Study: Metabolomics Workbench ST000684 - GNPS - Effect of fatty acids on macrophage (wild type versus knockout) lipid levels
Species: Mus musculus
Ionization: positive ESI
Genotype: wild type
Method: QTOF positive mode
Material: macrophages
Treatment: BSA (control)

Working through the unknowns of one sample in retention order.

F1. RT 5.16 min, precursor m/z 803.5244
184.072:268[C9H12O4+•] 185.074:35 293.228:28 311.245:25 339.289:999[C21H39O3+] 340.295:25 385.275:732[C25H37O3+] 413.266:737 519.489:29 716.525:61 768.534:21 785.517:141[C46H74O8P+ (loss of H2O)] 785.594:417 786.531:59
Annotation: Ion formula probably C46H76O9P+. Another ion of the same compound would help confirm this.

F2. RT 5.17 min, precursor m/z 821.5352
184.071:17 293.229:12 311.235:12 339.289:999[C21H39O3+] 385.274:633 649.519:48 785.516:17 803.526:62[C46H76O9P+ (loss of H2O)] 821.539:672[C46H78O10P+ precursor]
Annotation: Ion formula probably C46H78O10P+.

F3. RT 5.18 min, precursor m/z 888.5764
385.275:776[C25H37O3+] 387.290:221[C25H39O3+] 389.306:999[C25H41O3+] 611.503:35 699.533:37 835.531:16 853.538:130[C50H78O9P+ (loss of H2O + NH3)] 871.550:430[C50H80O10P+ (loss of NH3)] 888.577:519[C50H83NO10P+ precursor]
Annotation: Ion formula probably C50H83NO10P+.

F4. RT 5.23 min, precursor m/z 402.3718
133.102:52[C10H13+] 147.115:55 161.134:59 175.150:54 179.179:69[C13H23+] 203.179:81[C15H23+ (loss of C12H25NO)] 215.182:71 255.208:54 257.224:55 273.261:61 285.257:100[C21H33+ (loss of C6H15NO)] 367.336:999[C27H43+ (loss of H2O + NH3)] 385.348:948[C27H45O+ (loss of NH3)] 402.372:228[C27H48NO+ precursor]
Annotation: Ion formula probably C27H48NO+.

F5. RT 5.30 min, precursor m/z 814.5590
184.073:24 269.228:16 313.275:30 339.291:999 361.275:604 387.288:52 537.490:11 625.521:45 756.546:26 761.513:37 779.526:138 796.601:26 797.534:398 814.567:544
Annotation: Losses from the precursor: NH3 to 797.534, H2O + NH3 to 779.526.

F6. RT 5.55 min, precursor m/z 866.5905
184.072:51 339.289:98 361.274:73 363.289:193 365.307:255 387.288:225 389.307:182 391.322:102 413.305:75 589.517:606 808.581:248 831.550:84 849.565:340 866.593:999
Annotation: Losses from the precursor: NH3 to 849.565, H2O + NH3 to 831.550.

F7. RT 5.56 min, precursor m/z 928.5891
651.535:999 870.617:14 911.567:165[C49H84O13P+ (loss of NH3)] 928.595:206[C49H87NO13P+ precursor]
Annotation: Tentatively the lipid PI 40:6 (C49H83O13P, [M+NH4]+). This scan alone may not settle the call.

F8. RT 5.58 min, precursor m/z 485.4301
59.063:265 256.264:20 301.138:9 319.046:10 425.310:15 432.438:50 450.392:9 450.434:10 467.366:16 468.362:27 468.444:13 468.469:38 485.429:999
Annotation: Ion formula probably C28H57N2O4+. Another ion of the same compound would help confirm this.

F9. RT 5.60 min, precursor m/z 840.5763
184.073:109[C5H15NO4P+] 339.289:292[C21H39O3+] 341.305:999[C21H41O3+] 385.273:712 387.289:193[C25H39O3+] 563.507:21 651.533:103 655.560:30 757.551:23 781.556:117[C44H80NO8P+•] 782.560:947 787.523:25 805.537:130[C46H78O9P+ (loss of H2O + NH3)] 823.550:454[C46H80O10P+ (loss of NH3)]
Annotation: Ion formula probably C46H83NO10P+.

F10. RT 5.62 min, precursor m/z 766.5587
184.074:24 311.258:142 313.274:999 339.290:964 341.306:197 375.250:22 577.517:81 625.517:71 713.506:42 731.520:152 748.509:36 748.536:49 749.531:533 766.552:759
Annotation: Losses from the precursor: NH3 to 749.531, H2O + NH3 to 731.520.

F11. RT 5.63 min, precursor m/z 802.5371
146.981:6 184.074:18 412.420:5 597.487:13 619.470:159 719.549:6 743.464:153[C41H69NaO8P+ (loss of C3H9N)] 802.538:999[C44H78NNaO8P+ precursor]
Annotation: Probably PC 36:5, C44H78NO8P, as [M+Na]+.

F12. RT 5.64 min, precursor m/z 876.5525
184.070:11 339.293:6 577.515:28 599.502:54 603.525:15 615.506:5 615.543:6 616.519:7 693.485:151 758.553:6 817.479:126[C47H71NaO8P+ (loss of C3H9N)] 818.569:16 859.547:6 876.552:999[C50H80NNaO8P+ precursor]
Annotation: Likely formula C50H80NO8P ([M+Na]+, ion C50H80NNaO8P+). Class: Glycerophospholipids.

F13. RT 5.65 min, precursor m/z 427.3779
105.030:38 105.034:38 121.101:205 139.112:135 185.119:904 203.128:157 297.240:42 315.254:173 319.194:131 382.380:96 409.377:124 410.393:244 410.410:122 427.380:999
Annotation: The ion is C26H51O4+. This scan alone may not settle the call.

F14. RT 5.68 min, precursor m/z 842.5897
184.074:14 339.291:999[C21H39O3+] 341.304:32 342.309:42 343.313:19 386.280:17 387.283:19 389.306:938[C25H41O3+] 653.548:53 784.578:29 789.547:13 807.552:114[C46H80O9P+ (loss of H2O + NH3)] 825.564:411[C46H82O10P+ (loss of NH3)] 842.591:478[C46H85NO10P+ precursor]
Annotation: Ion formula probably C46H85NO10P+.

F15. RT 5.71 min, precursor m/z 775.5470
184.073:18 313.282:11 339.290:999[C21H39O3+] 589.524:28 590.518:155 603.531:42[C39H71O4+ (loss of C3H9O6P)] 703.586:12 739.523:18 757.535:33 775.551:393[C42H80O10P+ precursor]
Annotation: Ion formula probably C42H80O10P+.
